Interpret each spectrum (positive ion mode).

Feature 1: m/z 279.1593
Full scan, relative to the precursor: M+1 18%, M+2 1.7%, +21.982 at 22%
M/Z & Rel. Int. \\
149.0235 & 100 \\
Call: Tentatively Dibutyl phthalate, CCCCOC(=O)c1ccccc1C(=O)OCCCC or a related isomer (C16H22O4, [M+H]+). Likely class: Benzene and substituted derivatives. (p = 0.53). RT = 1.2 min Collision energy 30.
Possible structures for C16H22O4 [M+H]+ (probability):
Dibutyl phthalate, CCCCOC(=O)c1ccccc1C(=O)OCCCC (0.44)
Diisobutyl phthalate, CC(C)COC(=O)c1ccccc1C(=O)OCC(C)C (0.05)
Octyl hydrogen phthalate, CCCCCCCCOC(=O)c1ccccc1C(=O)O (0.05)
other (0.46)
Peak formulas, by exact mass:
149.0235: C8H5O3+

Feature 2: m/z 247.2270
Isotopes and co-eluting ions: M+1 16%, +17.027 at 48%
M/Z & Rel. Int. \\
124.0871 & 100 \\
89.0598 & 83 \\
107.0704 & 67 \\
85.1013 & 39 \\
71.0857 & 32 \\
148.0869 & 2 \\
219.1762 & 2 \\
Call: Composition C14H31O3+; not identified further. Likely class: Organooxygen compounds. (p = 1.00). RT = 1.2 min Collision energy 30.
Peak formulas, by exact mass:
71.0857: C5H11+
85.1013: C6H13+
107.0704: C4H11O3+

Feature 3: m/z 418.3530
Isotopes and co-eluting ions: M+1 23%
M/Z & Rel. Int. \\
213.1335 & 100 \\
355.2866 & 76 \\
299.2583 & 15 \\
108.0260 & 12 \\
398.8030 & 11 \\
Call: Tentative composition C23H48NO5+. A better scan would help confirm this. Some main peaks are unassigned, so the spectrum may be mixed. RT = 1.2 min Collision energy 30.

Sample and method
Species: Arabidopsis thaliana
Mass spectrometer: Thermo Q Exactive HF hybrid Orbitrap
This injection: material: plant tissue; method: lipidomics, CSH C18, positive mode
Project: Arabidopsis Nit1 knockout metabolomics
Accession: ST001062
